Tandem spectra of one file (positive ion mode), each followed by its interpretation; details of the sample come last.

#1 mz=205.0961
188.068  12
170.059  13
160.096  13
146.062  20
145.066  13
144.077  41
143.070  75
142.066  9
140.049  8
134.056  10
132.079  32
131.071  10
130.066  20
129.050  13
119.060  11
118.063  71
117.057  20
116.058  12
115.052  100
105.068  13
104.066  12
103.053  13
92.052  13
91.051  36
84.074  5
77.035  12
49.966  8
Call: Precursor loses NH3 to 188.068, H2O + NH3 to 170.059. Fragments with one fitting formula: 130.066 C9H8N+. No formula scored well. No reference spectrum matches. RT 2.0 min.

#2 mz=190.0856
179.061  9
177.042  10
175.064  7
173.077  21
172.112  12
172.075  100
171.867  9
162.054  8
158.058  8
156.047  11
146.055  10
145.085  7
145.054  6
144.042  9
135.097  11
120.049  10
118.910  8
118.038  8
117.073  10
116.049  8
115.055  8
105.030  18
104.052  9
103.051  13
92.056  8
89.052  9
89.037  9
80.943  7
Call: Ion C11H12NO2+, likely [M+H]+ of C11H11NO2; structure open. Much of the strong signal is not assigned to this ion. RT 3.6 min.

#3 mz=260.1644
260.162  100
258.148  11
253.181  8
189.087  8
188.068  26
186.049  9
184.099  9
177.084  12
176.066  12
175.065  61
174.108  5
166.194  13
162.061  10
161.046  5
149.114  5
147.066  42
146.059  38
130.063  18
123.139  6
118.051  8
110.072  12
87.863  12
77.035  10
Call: Tentatively 2-heptyl-3-hydroxy-4(1H)-Quinolone, CCCCCCCc1nc2ccccc2c(O)c1O (C16H21NO2, [M+H]+). RT 7.7 min.

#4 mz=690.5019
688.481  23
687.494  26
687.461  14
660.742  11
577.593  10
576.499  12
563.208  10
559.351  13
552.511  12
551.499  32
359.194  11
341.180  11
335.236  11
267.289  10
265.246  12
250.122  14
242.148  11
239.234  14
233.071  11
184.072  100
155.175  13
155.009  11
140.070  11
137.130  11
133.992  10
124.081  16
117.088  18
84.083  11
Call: A weak lead: PC 29:1, C37H72NO8P, [M+H]+. (p = 0.58). RT 9.2 min.
Peak formulas, by exact mass: 140.070: C7H10NO2+ | 155.009: C3H8O5P+ | 250.122: C17H16NO+ | 551.499: C35H67O4+ (C2H6NO4P lost) | 576.499: C36H66NO4+ (CH7O4P lost)

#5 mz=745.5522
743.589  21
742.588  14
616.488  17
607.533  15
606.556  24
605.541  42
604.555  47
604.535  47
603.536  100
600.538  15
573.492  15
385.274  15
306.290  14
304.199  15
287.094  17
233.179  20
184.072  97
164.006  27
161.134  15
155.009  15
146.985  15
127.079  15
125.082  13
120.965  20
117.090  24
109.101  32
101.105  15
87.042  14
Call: Precursor loses C2H8NO4P to 604.535. Fragments with one fitting formula: 109.101 C8H13+. No formula scored well. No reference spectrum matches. RT 10.6 min.

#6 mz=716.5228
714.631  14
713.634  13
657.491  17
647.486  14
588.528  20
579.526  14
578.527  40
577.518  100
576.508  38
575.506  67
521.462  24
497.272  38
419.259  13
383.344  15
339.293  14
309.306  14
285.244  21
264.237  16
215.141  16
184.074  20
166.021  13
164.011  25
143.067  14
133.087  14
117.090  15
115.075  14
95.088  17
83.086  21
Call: Ion formula probably C39H75NO8P+. Class: Glycerophospholipids. (p = 0.84). RT 11.2 min.
Peak formulas, by exact mass: 83.086: C6H11+ | 115.075: C6H11O2+ | 117.090: C6H13O2+ | 215.141: C15H19O+ | 575.506: C37H67O4+ (C2H8NO4P lost) | 576.508: C33H71NO4P+ (C6H4O4 lost) | 577.518: C37H69O4+ (C2H6NO4P lost)

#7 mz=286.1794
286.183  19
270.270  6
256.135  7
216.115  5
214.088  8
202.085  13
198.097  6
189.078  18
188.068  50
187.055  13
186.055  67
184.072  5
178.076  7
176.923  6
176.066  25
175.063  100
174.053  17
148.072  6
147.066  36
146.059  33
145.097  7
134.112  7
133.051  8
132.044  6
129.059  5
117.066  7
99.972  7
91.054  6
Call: Ion C18H24NO2+, likely [M+H]+ of C18H23NO2; structure open. (p = 0.85). RT 11.5 min.
Peak formulas, by exact mass: 91.054: C7H7+ (C11H17NO2 lost) | 132.044: C8H6NO+ (C10H18O lost) | 146.059: C9H8NO+ (C9H16O lost) | 186.055: C11H8NO2+ (C7H16 lost) | 202.085: C12H12NO2+ (C6H12 lost)

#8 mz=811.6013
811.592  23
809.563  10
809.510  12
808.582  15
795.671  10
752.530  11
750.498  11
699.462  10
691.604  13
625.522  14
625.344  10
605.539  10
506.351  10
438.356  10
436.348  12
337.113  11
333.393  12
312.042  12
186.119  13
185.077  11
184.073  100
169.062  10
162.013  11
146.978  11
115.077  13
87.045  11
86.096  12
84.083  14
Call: Ion formula probably C46H85NO8P+. The selected precursor is its M+1 isotope peak. (p = 0.57). RT 12.5 min.

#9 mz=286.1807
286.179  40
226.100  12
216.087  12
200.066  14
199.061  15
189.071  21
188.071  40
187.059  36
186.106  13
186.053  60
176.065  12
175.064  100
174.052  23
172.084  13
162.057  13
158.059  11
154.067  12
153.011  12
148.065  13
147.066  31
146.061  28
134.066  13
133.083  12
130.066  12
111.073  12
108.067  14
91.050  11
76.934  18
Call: Ion C18H24NO2+, likely [M+H]+ of C18H23NO2; structure open. Much of the strong signal is not assigned to this ion. RT 13.1 min.

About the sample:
Species named by the depositors: Homo sapiens
Mass spectrometer: maXis
Preparation in this study: Sputum-derived communities cultured in tubes, sectioned by depth, extracted with solvent; LC-MS/MS on a Bruker maXis.
Material: sputum culture section
Study: 3D WinCF Tubes
Keywords: cystic fibrosis
